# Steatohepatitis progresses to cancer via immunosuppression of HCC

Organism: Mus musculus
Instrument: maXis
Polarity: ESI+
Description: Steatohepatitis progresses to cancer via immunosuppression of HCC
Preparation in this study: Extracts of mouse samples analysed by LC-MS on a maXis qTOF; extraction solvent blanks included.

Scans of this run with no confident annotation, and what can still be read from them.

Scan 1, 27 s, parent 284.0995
Peak: 152.057 / 100 (C5H6N5O+)
Peak: 111.116 / 13
Peak: 265.085 / 12
Peak: 247.247 / 11
Peak: 137.046 / 10
Peak: 130.052 / 9
Peak: 125.098 / 8
Peak: 115.110 / 8
Peak: 258.087 / 8
Peak: 135.031 / 7 (C5H3N4O+)
Peak: 150.074 / 7
Peak: 247.060 / 7
Peak: 153.048 / 7
Peak: 219.118 / 6
Peak: 239.023 / 6
Peak: 250.162 / 6
Peak: 99.045 / 6 (C5H7O2+)
Peak: 111.084 / 6
Peak: 266.260 / 6
Peak: 87.098 / 5
Peak: 155.082 / 5 (C7H11N2O2+)
Peak: 202.059 / 5
-> Ion C10H14N5O5+, likely [M+H]+ of C10H13N5O5; structure open. A better scan would help confirm this.

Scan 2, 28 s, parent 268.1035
Peak: 137.047 / 100 (C5H5N4O+)
Peak: 136.061 / 45 (C5H6N5+ protonated adenine)
Peak: 152.058 / 31 (C5H6N5O+)
Peak: 268.105 / 22 (C10H14N5O4+ precursor)
Peak: 165.066 / 6 (C8H9N2O2+)
Peak: 110.073 / 6
Peak: 196.985 / 6
Peak: 131.090 / 5
Peak: 110.097 / 5 (C7H12N+)
Peak: 129.136 / 5
Peak: 153.063 / 4
Peak: 91.036 / 4
Peak: 155.053 / 4
Peak: 179.049 / 4
Peak: 84.082 / 4 (C5H10N+)
Peak: 224.071 / 4
Peak: 93.044 / 4
Peak: 141.059 / 4
Peak: 155.140 / 4
Peak: 170.064 / 4
Peak: 122.068 / 4
Peak: 173.072 / 4
-> [M+H]+ of C10H13N5O4, probably Adenosine, Nc1ncnc2c1ncn2C1OC(CO)C(O)C1O.
Structure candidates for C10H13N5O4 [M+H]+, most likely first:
Adenosine, Nc1ncnc2c1ncn2C1OC(CO)C(O)C1O (0.79)
not listed (0.21)

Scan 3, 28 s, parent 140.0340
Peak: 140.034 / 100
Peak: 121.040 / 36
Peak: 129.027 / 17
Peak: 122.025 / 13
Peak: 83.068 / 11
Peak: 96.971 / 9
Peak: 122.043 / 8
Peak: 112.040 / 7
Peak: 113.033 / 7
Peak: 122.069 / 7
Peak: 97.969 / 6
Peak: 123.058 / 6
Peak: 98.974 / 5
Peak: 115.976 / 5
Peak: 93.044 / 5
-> Composition C6H6NO3+; not identified further. A better scan would help confirm this.

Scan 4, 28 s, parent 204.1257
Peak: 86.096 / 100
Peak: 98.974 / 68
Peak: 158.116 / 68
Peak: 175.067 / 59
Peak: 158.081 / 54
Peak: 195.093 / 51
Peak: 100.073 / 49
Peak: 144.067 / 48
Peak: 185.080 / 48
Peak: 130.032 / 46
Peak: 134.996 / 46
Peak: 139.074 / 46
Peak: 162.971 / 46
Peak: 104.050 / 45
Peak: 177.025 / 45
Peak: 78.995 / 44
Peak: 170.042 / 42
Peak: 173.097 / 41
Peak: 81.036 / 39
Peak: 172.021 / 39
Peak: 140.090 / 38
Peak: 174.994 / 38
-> Small ions: 86.096 C5H12N+.

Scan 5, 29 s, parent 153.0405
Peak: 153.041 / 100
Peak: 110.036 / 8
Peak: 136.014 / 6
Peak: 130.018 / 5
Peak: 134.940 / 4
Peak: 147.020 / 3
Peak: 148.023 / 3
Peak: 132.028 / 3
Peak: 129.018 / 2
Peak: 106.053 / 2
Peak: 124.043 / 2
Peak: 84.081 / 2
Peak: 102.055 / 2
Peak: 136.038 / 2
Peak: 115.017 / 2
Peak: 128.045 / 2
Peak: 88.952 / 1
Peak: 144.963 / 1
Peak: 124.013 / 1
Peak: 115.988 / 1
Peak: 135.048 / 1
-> Ion C5H5N4O2+, likely [M+H]+ of C5H4N4O2; structure open.

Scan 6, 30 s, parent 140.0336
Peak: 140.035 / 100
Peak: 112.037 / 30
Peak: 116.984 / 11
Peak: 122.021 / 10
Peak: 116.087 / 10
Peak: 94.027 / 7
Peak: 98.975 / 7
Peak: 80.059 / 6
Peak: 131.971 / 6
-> Composition C6H6NO3+; not identified further.

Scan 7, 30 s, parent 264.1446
Peak: 246.132 / 100 (C11H20NO5+ loss of H2O)
Peak: 264.144 / 38 (C11H22NO6+ precursor)
Peak: 228.123 / 35 (C11H18NO4+ loss of 2 H2O)
Peak: 131.056 / 24
Peak: 132.107 / 23
Peak: 182.121 / 20
Peak: 123.066 / 20 (C4H11O4+)
Peak: 200.127 / 19 (C10H18NO3+ loss of CH2O2 + H2O)
Peak: 137.049 / 19
Peak: 221.090 / 18
Peak: 162.042 / 18
Peak: 218.140 / 18 (C10H20NO4+ loss of CH2O2)
Peak: 247.137 / 16
Peak: 217.066 / 14
Peak: 104.050 / 14 (C7H6N+)
Peak: 123.116 / 14 (C9H15+)
Peak: 229.091 / 14
Peak: 86.103 / 13
Peak: 99.115 / 13
Peak: 158.024 / 13
Peak: 168.108 / 13
Peak: 128.988 / 13
-> Ion formula probably C11H22NO6+.

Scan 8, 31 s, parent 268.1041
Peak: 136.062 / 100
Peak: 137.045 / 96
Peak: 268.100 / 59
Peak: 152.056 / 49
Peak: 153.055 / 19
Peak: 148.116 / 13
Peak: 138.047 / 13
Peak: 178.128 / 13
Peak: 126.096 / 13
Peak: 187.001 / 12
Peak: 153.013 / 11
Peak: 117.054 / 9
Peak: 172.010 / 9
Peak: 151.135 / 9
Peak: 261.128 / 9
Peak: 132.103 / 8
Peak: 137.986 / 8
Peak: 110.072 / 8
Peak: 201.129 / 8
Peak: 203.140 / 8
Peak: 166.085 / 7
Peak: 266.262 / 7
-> Neutral losses: C5H8O4 to 136.062. Small ions: 117.054 C5H9O3+.

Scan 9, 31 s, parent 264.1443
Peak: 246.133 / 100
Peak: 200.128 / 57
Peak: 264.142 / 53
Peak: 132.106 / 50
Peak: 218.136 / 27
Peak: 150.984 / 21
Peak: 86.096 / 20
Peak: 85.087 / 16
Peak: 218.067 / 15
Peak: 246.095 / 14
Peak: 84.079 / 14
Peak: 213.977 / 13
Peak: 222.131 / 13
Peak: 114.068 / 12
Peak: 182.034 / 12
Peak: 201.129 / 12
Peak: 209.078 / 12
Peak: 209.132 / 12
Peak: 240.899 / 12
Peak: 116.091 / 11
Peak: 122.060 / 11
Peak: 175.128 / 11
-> Ion formula probably C11H22NO6+.

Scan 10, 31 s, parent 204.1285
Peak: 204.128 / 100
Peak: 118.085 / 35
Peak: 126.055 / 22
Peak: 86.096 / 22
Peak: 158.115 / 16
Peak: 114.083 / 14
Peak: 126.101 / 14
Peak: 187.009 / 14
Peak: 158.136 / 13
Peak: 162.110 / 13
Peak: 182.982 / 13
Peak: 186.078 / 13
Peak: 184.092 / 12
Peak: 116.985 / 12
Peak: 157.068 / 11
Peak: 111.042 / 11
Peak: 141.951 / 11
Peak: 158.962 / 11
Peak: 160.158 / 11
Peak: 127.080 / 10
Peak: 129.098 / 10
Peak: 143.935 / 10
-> No confident match or formula.

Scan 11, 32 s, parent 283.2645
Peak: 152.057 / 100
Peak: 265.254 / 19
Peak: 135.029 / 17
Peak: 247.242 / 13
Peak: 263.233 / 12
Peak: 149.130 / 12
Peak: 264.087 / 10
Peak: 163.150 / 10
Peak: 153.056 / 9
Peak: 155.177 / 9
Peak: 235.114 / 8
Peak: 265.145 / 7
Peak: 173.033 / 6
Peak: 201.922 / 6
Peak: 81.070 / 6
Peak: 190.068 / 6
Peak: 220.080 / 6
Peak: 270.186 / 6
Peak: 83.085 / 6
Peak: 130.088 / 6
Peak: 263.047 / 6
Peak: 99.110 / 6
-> Ion formula probably C18H35O2+. A better scan would help confirm this. Some main peaks are unassigned, so the spectrum may be mixed.

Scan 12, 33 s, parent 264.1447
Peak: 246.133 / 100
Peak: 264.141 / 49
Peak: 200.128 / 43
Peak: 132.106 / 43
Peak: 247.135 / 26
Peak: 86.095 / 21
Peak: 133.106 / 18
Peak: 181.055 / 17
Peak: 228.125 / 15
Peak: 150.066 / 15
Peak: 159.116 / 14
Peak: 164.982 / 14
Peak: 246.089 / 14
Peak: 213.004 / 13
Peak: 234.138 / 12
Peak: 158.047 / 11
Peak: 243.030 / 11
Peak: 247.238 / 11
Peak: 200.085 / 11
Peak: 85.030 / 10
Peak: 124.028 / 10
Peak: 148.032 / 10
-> Composition C11H22NO6+; not identified further. A better scan would help confirm this.

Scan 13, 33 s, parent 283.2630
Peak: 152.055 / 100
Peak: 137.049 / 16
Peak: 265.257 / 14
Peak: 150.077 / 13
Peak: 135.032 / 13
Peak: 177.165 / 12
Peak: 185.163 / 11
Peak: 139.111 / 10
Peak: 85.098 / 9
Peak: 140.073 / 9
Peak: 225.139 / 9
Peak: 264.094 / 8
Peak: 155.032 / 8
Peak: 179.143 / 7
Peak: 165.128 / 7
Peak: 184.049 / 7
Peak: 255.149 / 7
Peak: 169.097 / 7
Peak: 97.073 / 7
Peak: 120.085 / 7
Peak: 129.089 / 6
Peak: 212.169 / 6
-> Ion formula probably C18H35O2+. Some main peaks are unassigned, so the spectrum may be mixed.

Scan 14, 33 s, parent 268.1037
Peak: 137.046 / 100 (C5H5N4O+)
Peak: 136.062 / 43 (C5H6N5+ protonated adenine)
Peak: 268.104 / 41 (C10H14N5O4+ precursor)
Peak: 152.056 / 15 (C5H6N5O+)
Peak: 119.038 / 9
Peak: 138.049 / 8
Peak: 182.091 / 6 (C8H12N3O2+ loss of C2H2N2O2)
Peak: 234.999 / 6
Peak: 140.070 / 5 (C7H10NO2+)
Peak: 176.058 / 5
Peak: 248.052 / 5
Peak: 253.922 / 5
Peak: 260.817 / 5
Peak: 175.029 / 4
Peak: 132.009 / 4
Peak: 120.061 / 4
Peak: 136.119 / 4
Peak: 152.037 / 4
Peak: 260.131 / 4
Peak: 102.089 / 4
Peak: 193.067 / 4
Peak: 179.036 / 4
-> [M+H]+ of C10H13N5O4, probably Adenosine, Nc1ncnc2c1ncn2C1OC(CO)C(O)C1O.
Structure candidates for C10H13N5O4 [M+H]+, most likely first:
Adenosine, Nc1ncnc2c1ncn2C1OC(CO)C(O)C1O (0.79)
not listed (0.21)

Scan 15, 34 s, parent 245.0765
Peak: 113.035 / 100 (C4H5N2O2+)
Peak: 229.122 / 20
Peak: 127.047 / 20
Peak: 86.096 / 19
Peak: 200.134 / 15
Peak: 240.140 / 10
Peak: 228.092 / 10
Peak: 176.084 / 9
Peak: 114.036 / 9
Peak: 212.145 / 9
Peak: 197.096 / 8
Peak: 118.087 / 7
Peak: 243.093 / 7
Peak: 133.056 / 7
Peak: 160.042 / 7
Peak: 110.058 / 7
Peak: 142.052 / 7
Peak: 166.083 / 7
Peak: 227.114 / 6
Peak: 213.051 / 6 (C8H9N2O5+ loss of CH4O)
Peak: 128.027 / 6
Peak: 167.055 / 6 (C5H11O6+ loss of C4H2N2)
-> Ion formula probably C9H13N2O6+.

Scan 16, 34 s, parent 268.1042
Peak: 137.045 / 100 (C5H5N4O+)
Peak: 136.062 / 57 (C5H6N5+ protonated adenine)
Peak: 268.106 / 37 (C10H14N5O4+ precursor)
Peak: 152.059 / 34
Peak: 185.044 / 10
Peak: 166.066 / 6
Peak: 208.063 / 6
Peak: 152.982 / 6
Peak: 154.057 / 6
Peak: 110.069 / 6
Peak: 132.080 / 5
Peak: 179.094 / 5 (C8H11N4O+ loss of C2H3NO3)
Peak: 179.982 / 5
Peak: 118.086 / 5
Peak: 127.150 / 5
Peak: 164.081 / 5 (C8H10N3O+)
Peak: 202.127 / 5
Peak: 206.039 / 5
Peak: 98.972 / 4
Peak: 129.065 / 4 (C5H9N2O2+)
Peak: 211.113 / 4
Peak: 222.113 / 4
-> [M+H]+ of C10H13N5O4, probably Adenosine, Nc1ncnc2c1ncn2C1OC(CO)C(O)C1O.
Structure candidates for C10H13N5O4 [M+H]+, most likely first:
Adenosine, Nc1ncnc2c1ncn2C1OC(CO)C(O)C1O (0.79)
not listed (0.21)

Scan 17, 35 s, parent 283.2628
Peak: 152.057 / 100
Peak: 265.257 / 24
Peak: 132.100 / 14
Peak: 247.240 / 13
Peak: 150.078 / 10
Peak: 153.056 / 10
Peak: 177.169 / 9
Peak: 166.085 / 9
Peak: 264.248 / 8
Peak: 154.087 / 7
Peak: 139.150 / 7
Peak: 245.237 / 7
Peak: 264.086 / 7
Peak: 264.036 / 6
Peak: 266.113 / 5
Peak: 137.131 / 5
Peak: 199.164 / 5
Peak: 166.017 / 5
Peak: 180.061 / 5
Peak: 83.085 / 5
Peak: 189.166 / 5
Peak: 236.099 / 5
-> Ion formula probably C18H35O2+. Some main peaks are unassigned, so the spectrum may be mixed.

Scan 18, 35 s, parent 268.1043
Peak: 137.046 / 100 (C5H5N4O+)
Peak: 136.061 / 37
Peak: 268.104 / 36 (C10H14N5O4+ precursor)
Peak: 152.056 / 30 (C5H6N5O+)
Peak: 138.049 / 10
Peak: 153.064 / 9
Peak: 251.142 / 5
Peak: 211.108 / 4
Peak: 234.082 / 4
Peak: 103.039 / 4 (C4H7O3+)
Peak: 207.046 / 4
Peak: 266.149 / 4
Peak: 196.022 / 4
Peak: 80.050 / 3
Peak: 108.959 / 3
Peak: 172.098 / 3
Peak: 194.038 / 3
Peak: 215.007 / 3
Peak: 137.013 / 3
Peak: 227.119 / 3
Peak: 133.062 / 3
Peak: 170.089 / 3
-> [M+H]+ of C10H13N5O4, probably Adenosine, Nc1ncnc2c1ncn2C1OC(CO)C(O)C1O.
Structure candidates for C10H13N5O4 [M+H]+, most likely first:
Adenosine, Nc1ncnc2c1ncn2C1OC(CO)C(O)C1O (0.81)
not listed (0.19)

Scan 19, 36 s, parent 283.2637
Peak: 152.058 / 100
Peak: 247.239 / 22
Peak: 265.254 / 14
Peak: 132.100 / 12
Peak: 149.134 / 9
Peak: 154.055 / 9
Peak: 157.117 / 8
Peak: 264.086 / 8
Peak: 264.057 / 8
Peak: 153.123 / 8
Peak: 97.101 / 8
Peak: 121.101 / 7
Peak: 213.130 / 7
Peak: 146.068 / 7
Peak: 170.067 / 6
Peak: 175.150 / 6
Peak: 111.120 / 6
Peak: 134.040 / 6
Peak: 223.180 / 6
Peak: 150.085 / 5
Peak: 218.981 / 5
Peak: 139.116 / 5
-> Ion formula probably C18H35O2+. Some main peaks are unassigned, so the spectrum may be mixed.

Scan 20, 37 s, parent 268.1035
Peak: 137.046 / 100 (C5H5N4O+)
Peak: 136.061 / 68 (C5H6N5+ protonated adenine)
Peak: 268.100 / 43
Peak: 152.057 / 40 (C5H6N5O+)
Peak: 110.071 / 10 (C5H8N3+)
Peak: 164.032 / 7
Peak: 147.117 / 6
Peak: 183.106 / 6
Peak: 260.096 / 6
Peak: 173.983 / 6
Peak: 153.041 / 6 (C5H5N4O2+)
Peak: 114.102 / 5
Peak: 179.040 / 5
Peak: 135.029 / 5 (C5H3N4O+)
Peak: 155.029 / 5
Peak: 162.062 / 5
Peak: 198.056 / 5
Peak: 121.079 / 5
Peak: 176.055 / 5
Peak: 130.103 / 4
Peak: 151.113 / 4
Peak: 115.036 / 4
-> [M+H]+ of C10H13N5O4, probably Adenosine, Nc1ncnc2c1ncn2C1OC(CO)C(O)C1O.
Structure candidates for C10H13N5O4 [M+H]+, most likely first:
Adenosine, Nc1ncnc2c1ncn2C1OC(CO)C(O)C1O (0.81)
not listed (0.19)

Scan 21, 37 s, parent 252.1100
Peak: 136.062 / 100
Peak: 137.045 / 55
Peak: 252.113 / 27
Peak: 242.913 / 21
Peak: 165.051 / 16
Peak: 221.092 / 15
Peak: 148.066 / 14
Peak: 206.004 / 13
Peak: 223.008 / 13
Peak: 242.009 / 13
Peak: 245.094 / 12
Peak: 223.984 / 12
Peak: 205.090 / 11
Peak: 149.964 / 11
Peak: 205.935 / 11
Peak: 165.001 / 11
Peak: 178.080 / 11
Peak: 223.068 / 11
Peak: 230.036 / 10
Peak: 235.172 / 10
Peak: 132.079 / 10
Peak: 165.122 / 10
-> Composition C10H14N5O3+; not identified further. A better scan would help confirm this.

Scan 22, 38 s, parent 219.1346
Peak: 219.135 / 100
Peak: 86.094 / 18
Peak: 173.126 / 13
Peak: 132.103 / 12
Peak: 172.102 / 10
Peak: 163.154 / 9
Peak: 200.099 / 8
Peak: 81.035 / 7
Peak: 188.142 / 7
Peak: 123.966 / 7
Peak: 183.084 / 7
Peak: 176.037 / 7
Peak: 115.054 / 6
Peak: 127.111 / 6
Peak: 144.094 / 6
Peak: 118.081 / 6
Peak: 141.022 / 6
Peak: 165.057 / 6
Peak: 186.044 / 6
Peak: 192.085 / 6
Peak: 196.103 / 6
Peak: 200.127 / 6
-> Composition C9H19N2O4+; not identified further. A better scan would help confirm this.
